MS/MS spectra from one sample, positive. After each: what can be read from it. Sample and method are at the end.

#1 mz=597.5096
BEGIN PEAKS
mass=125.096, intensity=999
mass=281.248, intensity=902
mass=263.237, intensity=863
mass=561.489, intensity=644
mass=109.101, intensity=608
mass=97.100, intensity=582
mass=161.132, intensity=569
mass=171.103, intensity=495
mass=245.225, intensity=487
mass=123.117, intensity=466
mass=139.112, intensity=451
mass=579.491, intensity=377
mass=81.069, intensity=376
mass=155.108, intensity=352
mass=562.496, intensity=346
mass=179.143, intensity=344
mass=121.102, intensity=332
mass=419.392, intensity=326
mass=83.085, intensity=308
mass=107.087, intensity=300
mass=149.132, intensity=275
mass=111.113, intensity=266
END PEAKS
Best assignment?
Formula candidates: C36H69O6+ (59% of fragment height). Top candidate: [M+H]+ of C36H68O6. If C36H69O6+: assigned ions: 281.248 C18H33O2+, 263.237 C18H31O+, 179.143 C12H19O+, 161.132 C12H17+, 149.132 C11H17+, 139.112 C9H15O+, 125.096 C8H13O+, 123.117 C9H15+, 109.101 C8H13+, 97.100 C7H13+, 83.085 C6H11+, 81.069 C6H9+. Observed at 594 s.

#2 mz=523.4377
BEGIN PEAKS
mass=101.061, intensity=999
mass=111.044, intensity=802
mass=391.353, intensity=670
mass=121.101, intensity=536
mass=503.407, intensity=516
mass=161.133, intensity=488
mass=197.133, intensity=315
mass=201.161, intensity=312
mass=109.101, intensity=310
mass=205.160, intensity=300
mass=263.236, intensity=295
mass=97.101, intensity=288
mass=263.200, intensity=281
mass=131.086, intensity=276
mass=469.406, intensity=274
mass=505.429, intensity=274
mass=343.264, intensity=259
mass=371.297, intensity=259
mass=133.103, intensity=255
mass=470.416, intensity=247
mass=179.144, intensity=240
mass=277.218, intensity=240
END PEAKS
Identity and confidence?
Ion formula probably C32H59O5+. A better scan would help confirm this. Observed at 551 s.

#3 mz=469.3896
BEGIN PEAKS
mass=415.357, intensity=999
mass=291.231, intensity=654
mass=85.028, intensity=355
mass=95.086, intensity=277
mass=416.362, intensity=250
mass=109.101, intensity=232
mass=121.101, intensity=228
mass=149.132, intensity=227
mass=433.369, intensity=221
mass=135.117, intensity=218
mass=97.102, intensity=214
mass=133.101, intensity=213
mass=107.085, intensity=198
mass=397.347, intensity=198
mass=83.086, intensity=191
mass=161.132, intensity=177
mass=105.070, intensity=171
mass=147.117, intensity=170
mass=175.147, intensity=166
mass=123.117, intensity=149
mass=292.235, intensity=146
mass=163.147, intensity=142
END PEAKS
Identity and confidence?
Ion formula probably C28H53O5+. A better scan would help confirm this. Confidence 0.83. Observed at 537 s.
Chance of each structure for C28H52O5 [M+H]+: CC(CCCC(C)(O)CCCC(C)C(=O)O)CCCC1(C)CCC2CC(O)C(C)C(C)C2O1 0.10 | something else 0.90
Annotated peaks: m/z 83.086 C6H11+ | m/z 85.028 C4H5O2+ | m/z 95.086 C7H11+ | m/z 97.102 C7H13+ | m/z 105.070 C8H9+ | m/z 107.085 C8H11+ | m/z 109.101 C8H13+ | m/z 121.101 C9H13+ | m/z 123.117 C9H15+ | m/z 133.101 C10H13+ | m/z 135.117 C10H15+ | m/z 147.117 C11H15+ | m/z 149.132 C11H17+ | m/z 161.132 C12H17+ | m/z 163.147 C12H19+ | m/z 175.147 C13H19+ | m/z 397.347 C28H45O+ (H8O4 lost) | m/z 415.357 C28H47O2+ (3 H2O lost)

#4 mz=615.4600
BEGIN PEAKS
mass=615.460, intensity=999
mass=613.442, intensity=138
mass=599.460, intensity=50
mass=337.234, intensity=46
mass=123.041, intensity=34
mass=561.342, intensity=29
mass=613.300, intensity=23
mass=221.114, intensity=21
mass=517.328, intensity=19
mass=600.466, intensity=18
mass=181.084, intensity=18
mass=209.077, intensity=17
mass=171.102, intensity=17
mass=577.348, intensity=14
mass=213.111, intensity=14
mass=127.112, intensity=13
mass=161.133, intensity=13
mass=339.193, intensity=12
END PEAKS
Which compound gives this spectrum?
Ion formula probably C36H64NaO6+. Observed at 552 s.

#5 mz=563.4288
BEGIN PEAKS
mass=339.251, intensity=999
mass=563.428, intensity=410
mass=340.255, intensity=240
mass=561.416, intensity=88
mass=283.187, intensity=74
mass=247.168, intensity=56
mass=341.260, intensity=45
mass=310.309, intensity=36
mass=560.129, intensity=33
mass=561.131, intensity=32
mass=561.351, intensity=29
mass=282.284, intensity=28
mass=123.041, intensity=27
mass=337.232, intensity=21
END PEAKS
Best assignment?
C32H60NaO6+; most likely C32H60O6 as [M+Na]+. No structure assigned. A better scan would help confirm this. Confidence 0.72. Observed at 548 s.
Annotated peaks: m/z 247.168 C16H23O2+ | m/z 283.187 C14H28NaO4+ | m/z 339.251 C18H36NaO4+ | m/z 563.428 C32H60NaO6+ precursor

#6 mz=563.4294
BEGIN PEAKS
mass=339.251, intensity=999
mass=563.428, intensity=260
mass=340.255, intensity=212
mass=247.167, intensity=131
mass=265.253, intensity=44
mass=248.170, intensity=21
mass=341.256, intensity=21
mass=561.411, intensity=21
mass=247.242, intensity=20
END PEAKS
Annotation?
Ion formula probably C32H60NaO6+. Confidence 0.59. Observed at 543 s.
Annotated peaks: m/z 247.167 C14H24NaO2+ | m/z 265.253 C18H33O+ | m/z 339.251 C18H36NaO4+ | m/z 563.428 C32H60NaO6+ precursor

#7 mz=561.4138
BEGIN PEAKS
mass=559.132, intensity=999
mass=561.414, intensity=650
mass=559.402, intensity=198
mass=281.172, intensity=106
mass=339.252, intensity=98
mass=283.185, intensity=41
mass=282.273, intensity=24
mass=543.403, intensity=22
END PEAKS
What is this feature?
Ion formula probably C34H57O6+. A better scan would help confirm this. Observed at 539 s.

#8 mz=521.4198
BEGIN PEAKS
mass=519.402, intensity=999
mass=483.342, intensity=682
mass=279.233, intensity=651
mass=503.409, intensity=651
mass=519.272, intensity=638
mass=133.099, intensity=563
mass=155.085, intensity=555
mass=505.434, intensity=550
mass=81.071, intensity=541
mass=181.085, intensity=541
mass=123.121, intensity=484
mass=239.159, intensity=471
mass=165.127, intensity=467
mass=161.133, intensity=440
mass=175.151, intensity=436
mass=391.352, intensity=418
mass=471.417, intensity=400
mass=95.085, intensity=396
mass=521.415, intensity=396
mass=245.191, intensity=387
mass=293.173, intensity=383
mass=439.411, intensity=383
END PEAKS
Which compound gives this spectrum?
Ion formula probably C32H57O5+. Observed at 569 s.

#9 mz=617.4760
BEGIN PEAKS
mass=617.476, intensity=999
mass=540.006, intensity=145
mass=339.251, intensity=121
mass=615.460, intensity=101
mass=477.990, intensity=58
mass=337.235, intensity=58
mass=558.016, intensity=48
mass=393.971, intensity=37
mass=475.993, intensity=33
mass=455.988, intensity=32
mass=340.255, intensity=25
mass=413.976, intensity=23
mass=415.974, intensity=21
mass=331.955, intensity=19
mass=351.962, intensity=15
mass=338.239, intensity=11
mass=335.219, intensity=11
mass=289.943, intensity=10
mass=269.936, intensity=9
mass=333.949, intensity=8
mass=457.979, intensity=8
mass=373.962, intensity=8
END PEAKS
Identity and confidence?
Ion formula probably C36H66NaO6+. A better scan would help confirm this. Observed at 571 s.

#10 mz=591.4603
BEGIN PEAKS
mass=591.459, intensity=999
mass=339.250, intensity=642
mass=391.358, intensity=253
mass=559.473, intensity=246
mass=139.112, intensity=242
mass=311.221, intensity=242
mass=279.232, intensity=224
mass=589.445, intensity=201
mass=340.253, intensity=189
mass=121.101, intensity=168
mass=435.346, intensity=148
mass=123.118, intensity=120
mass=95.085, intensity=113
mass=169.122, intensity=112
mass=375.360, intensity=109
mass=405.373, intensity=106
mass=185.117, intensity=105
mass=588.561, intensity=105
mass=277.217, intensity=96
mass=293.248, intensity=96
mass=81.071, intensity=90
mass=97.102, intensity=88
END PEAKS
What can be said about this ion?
Ion formula probably C36H63O6+. A better scan would help confirm this. Observed at 572 s.

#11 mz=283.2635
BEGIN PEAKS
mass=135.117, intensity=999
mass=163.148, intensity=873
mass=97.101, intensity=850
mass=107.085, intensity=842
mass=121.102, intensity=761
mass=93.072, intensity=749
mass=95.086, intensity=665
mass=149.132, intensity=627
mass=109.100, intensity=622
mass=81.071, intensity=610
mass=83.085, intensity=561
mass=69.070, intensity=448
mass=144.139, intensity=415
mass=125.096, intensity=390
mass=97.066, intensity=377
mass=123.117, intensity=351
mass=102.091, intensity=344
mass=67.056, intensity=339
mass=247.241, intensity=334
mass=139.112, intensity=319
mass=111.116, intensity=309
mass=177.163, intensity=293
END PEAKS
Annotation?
C18H35O2+; most likely C18H34O2 as [M+H]+. No structure assigned. Confidence 0.76. Observed at 541 s.
Annotated peaks: m/z 69.070 C5H9+ | m/z 83.085 C6H11+ | m/z 95.086 C7H11+ | m/z 97.101 C7H13+ | m/z 107.085 C8H11+ | m/z 109.100 C8H13+ | m/z 111.116 C8H15+ | m/z 121.102 C9H13+ | m/z 123.117 C9H15+ | m/z 125.096 C8H13O+ | m/z 135.117 C10H15+ | m/z 139.112 C9H15O+ | m/z 149.132 C11H17+ | m/z 247.241 C18H31+ (2 H2O lost)

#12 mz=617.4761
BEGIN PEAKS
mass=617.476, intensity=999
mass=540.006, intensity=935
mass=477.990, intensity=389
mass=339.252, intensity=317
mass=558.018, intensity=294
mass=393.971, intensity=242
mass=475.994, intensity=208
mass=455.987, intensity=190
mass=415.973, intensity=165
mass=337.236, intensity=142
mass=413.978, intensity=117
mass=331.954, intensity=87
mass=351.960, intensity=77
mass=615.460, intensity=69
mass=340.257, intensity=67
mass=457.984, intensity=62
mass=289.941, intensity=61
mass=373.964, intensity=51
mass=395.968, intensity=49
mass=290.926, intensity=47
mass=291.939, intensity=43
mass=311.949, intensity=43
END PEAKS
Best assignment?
Ion formula probably C36H66NaO6+. A better scan would help confirm this. Much of the strong signal is not assigned to this ion. Observed at 579 s.

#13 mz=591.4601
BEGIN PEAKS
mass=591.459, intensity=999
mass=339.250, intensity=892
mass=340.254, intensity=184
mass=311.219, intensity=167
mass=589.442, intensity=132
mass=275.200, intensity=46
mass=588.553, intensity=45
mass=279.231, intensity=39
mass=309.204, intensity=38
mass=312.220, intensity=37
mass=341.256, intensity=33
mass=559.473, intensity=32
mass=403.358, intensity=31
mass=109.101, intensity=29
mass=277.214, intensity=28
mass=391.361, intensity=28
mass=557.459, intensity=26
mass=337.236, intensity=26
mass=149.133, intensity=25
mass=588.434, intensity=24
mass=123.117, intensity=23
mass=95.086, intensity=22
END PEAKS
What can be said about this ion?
Ion formula probably C34H64NaO6+. Confidence 0.65. Observed at 570 s.
Annotated peaks: m/z 275.200 C18H27O2+ | m/z 279.231 C18H31O2+ | m/z 309.204 C16H30NaO4+ | m/z 311.219 C16H32NaO4+ | m/z 339.250 C18H36NaO4+ | m/z 591.459 C34H64NaO6+ precursor

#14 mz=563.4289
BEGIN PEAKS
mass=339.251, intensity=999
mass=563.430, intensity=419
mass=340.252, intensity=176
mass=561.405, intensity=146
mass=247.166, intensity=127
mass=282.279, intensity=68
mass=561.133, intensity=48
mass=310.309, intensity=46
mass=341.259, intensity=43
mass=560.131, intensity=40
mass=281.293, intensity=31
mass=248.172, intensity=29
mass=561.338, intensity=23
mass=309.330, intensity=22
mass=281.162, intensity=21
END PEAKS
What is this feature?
C32H60NaO6+; most likely C32H60O6 as [M+Na]+. No structure assigned. A better scan would help confirm this. Confidence 0.72. Observed at 547 s.
Annotated peaks: m/z 247.166 C14H24NaO2+ | m/z 339.251 C18H36NaO4+ | m/z 563.430 C32H60NaO6+ precursor

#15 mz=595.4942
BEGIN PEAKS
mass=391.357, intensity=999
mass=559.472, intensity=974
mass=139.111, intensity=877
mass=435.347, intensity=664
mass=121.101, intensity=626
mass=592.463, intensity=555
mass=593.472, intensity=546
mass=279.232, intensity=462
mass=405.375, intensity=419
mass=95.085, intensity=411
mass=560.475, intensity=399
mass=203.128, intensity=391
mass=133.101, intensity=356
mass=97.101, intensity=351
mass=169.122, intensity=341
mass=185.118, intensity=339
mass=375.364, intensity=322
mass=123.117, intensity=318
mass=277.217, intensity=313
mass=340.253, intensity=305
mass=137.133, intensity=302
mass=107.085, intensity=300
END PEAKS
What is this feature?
C36H67O6+; most likely C36H66O6 as [M+H]+. No structure assigned. Confidence 0.70. Observed at 571 s.
Chance of each structure for C36H66O6 [M+H]+: 13,24-dioxohexatriacontanedioic acid, O=C(O)CCCCCCCCCCCC(=O)CCCCCCCCCCC(=O)CCCCCCCCCCCC(=O)O 0.04 | CCCCCCC(O)CC=CCCCCCCC(C(=O)O)C(=CCCCCCCCCO)CCCCCCCC(=O)O 0.03 | something else 0.93
Annotated peaks: m/z 95.085 C7H11+ | m/z 97.101 C7H13+ | m/z 107.085 C8H11+ | m/z 121.101 C9H13+ | m/z 123.117 C9H15+ | m/z 133.101 C10H13+ | m/z 137.133 C10H17+ | m/z 139.111 C9H15O+ | m/z 169.122 C10H17O2+ | m/z 185.118 C10H17O3+ | m/z 203.128 C10H19O4+ | m/z 279.232 C18H31O2+ | m/z 391.357 C26H47O2+ | m/z 435.347 C27H47O4+ | m/z 559.472 C36H63O4+ (2 H2O lost)

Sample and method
Source: Homo sapiens
MS platform: maXis
Preparation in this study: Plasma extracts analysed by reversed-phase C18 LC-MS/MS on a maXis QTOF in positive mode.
Material: blood plasma
Method: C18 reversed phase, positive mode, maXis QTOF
Title: ONR - Human-Plasma - QTOF
MassIVE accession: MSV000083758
